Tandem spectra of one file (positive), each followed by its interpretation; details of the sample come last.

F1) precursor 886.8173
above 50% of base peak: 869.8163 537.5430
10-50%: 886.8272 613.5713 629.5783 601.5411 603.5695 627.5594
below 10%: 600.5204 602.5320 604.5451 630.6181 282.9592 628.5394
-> Best ion formula, uncertain: C57H108NO5+. A better scan would help confirm this. Confidence 0.71. tR 4237 s.
Peak assignments: m/z 886.8272 C57H108NO5+ (precursor); m/z 869.8163 C57H107NO4+•; m/z 630.6181 C42H80NO2+; m/z 627.5594 C41H73NO3+•; m/z 603.5695 C40H75O3+; m/z 601.5411 C39H71NO3+•

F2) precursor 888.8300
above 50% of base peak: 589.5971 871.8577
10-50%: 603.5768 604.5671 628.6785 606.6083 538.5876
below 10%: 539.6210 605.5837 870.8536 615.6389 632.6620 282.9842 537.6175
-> Best ion formula, uncertain: C57H110NO5+. A better scan would help confirm this. tR 4240 s.

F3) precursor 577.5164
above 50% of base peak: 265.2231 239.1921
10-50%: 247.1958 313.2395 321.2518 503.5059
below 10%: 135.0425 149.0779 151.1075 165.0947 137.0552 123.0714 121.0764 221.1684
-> Best ion formula, uncertain: C37H69O4+. A better scan would help confirm this. tR 4244 s.

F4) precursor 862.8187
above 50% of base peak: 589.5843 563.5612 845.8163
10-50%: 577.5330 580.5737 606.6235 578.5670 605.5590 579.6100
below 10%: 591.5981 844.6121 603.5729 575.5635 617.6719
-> Best ion formula, uncertain: C55H108NO5+. tR 4245 s.

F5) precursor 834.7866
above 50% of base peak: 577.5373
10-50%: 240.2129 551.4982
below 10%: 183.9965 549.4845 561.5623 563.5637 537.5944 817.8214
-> Best ion formula, uncertain: C53H104NO5+. tR 4247 s.

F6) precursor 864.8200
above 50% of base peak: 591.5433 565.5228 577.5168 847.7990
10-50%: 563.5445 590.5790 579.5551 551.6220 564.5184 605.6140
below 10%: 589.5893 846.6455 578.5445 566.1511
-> Best ion formula, uncertain: C55H108NO5+. The selected precursor is its M+2 isotope peak. tR 4251 s.

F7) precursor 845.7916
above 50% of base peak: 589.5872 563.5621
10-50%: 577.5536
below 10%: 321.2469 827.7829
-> Best ion formula, uncertain: C55H105O5+. This ion alone may not settle the call. Confidence 0.70. tR 4254 s.
Peak assignments: m/z 589.5872 C40H77O2+; m/z 577.5536 C38H73O3+

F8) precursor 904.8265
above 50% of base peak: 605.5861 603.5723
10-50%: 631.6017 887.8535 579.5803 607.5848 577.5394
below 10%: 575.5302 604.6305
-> Best ion formula, uncertain: C57H110NO6+. tR 4256 s.
Peak assignments: m/z 631.6017 C42H79O3+; m/z 605.5861 C40H77O3+; m/z 603.5723 C40H75O3+

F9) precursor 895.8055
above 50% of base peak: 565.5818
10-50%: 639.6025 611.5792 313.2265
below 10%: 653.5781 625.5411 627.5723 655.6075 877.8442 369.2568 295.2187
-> Ion formula C59H107O5+; adduct and structure open. A better scan would help confirm this. tR 4257 s.

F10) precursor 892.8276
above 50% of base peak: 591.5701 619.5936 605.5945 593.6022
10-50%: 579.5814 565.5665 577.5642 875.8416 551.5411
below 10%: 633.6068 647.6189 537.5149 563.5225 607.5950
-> Ion formula C56H110NO6+; adduct and structure open. A better scan would help confirm this. tR 4258 s.

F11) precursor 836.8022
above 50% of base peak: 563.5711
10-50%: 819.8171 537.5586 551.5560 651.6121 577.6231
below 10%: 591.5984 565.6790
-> Best ion formula, uncertain: C53H106NO5+. A better scan would help confirm this. tR 4259 s.

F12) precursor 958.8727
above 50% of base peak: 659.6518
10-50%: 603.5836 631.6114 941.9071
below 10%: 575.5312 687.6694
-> Ion formula C61H116NO6+; adduct and structure open. A better scan would help confirm this. tR 4264 s.

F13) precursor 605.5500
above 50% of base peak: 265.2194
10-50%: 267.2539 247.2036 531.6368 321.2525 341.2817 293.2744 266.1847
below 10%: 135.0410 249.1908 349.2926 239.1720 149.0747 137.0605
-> Ion formula C39H73O4+; adduct and structure open. A better scan would help confirm this. tR 4268 s.

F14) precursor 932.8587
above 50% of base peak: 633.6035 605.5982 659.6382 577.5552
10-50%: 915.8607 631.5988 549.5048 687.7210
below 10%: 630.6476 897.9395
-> Best ion formula, uncertain: C59H114NO6+. Confidence 0.84. tR 4270 s.
Peak assignments: m/z 915.8607 C59H113NO5+•; m/z 631.5988 C42H79O3+; m/z 577.5552 C38H73O3+

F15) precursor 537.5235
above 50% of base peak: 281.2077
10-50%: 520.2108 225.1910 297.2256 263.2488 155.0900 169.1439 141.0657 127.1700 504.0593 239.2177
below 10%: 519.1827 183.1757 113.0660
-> By mass alone: 169.1439 C8H17N4+, 141.0657 C6H9N2O2+. No confident formula. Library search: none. tR 4271 s.

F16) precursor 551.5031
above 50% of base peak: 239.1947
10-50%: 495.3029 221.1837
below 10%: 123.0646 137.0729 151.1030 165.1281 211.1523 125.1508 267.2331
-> Best ion formula, uncertain: C35H67O4+. A better scan would help confirm this. tR 4272 s.

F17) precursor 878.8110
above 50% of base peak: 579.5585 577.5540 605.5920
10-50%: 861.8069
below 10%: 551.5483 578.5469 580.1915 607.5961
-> Best ion formula, uncertain: C55H108NO6+. A better scan would help confirm this. Confidence 0.76. tR 4276 s.
Peak assignments: m/z 578.5469 C37H72NO3+; m/z 577.5540 C38H73O3+

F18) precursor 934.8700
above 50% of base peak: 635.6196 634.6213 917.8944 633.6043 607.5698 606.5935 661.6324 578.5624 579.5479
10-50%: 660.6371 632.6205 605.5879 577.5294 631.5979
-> Best ion formula, uncertain: C59H116NO6+. A better scan would help confirm this. Confidence 0.85. tR 4277 s.
Peak assignments: m/z 631.5979 C42H79O3+; m/z 605.5879 C40H77O3+

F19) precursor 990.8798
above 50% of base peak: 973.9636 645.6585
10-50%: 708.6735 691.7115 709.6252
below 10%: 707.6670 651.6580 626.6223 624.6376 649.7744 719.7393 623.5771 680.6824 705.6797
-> Best ion formula, uncertain: C65H116NO5+. This ion alone may not settle the call. tR 4279 s.

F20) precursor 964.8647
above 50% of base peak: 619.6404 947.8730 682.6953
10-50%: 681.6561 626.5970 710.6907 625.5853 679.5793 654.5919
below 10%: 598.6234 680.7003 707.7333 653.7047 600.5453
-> Best ion formula, uncertain: C63H114NO5+. This ion alone may not settle the call. Confidence 0.52. tR 4283 s.
Peak assignments: m/z 710.6907 C49H90O2+•; m/z 682.6953 C48H90O+•; m/z 681.6561 C47H85O2+; m/z 654.5919 C44H78O3+•; m/z 626.5970 C43H78O2+•; m/z 619.6404 C42H83O2+

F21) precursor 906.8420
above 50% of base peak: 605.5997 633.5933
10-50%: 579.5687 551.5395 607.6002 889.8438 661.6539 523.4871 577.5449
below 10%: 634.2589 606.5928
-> Best ion formula, uncertain: C57H112NO6+. A better scan would help confirm this. tR 4292 s.

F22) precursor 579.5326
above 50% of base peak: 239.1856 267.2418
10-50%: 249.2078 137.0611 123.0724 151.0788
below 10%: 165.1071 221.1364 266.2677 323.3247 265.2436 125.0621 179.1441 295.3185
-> Ion formula C37H71O4+; adduct and structure open. A better scan would help confirm this. tR 4293 s.

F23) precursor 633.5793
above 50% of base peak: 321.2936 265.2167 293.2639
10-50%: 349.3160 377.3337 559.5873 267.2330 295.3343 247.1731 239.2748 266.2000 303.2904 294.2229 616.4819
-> Best ion formula, uncertain: C41H77O4+. tR 4298 s.

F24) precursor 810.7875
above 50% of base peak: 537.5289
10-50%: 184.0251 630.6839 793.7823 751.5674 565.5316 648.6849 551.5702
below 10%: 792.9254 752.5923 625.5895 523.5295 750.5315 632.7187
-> Best ion formula, uncertain: C51H104NO5+. tR 4300 s.

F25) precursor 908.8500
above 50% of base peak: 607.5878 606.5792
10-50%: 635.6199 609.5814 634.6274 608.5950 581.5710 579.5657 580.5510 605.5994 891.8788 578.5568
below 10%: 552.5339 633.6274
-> Best ion formula, uncertain: C57H112NO6+. The selected precursor is its M+2 isotope peak. Confidence 0.67. tR 4301 s.

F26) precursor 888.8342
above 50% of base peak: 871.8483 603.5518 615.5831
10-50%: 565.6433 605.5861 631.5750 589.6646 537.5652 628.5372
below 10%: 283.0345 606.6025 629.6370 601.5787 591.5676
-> Best ion formula, uncertain: C57H110NO5+. Some main peaks are unassigned, so the spectrum may be mixed. tR 4302 s.

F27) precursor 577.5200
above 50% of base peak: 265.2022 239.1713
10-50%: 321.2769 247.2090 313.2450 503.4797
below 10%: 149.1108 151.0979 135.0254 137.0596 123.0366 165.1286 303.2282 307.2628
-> Best ion formula, uncertain: C37H69O4+. A better scan would help confirm this. tR 4307 s.

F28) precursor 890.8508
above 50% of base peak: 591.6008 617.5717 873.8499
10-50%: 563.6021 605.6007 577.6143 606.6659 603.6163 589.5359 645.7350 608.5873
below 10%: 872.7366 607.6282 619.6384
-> Best ion formula, uncertain: C57H112NO5+. tR 4317 s.

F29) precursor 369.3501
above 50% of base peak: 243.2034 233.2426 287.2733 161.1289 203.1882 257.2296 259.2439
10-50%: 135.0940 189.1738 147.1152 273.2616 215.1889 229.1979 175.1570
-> Ion formula C27H45+; adduct and structure open. A better scan would help confirm this. Some main peaks are unassigned, so the spectrum may be mixed. tR 4318 s.

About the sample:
Species: Homo sapiens
Instrument: LTQ Orbitrap Velos
Preparation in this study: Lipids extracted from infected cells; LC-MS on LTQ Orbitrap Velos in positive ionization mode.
Material: cells
Method: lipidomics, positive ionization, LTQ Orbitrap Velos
Strain: 2B4
Time: 60 h post-infection
Dose: MOI 5
Treatment: icSARS-CoV infection
Study: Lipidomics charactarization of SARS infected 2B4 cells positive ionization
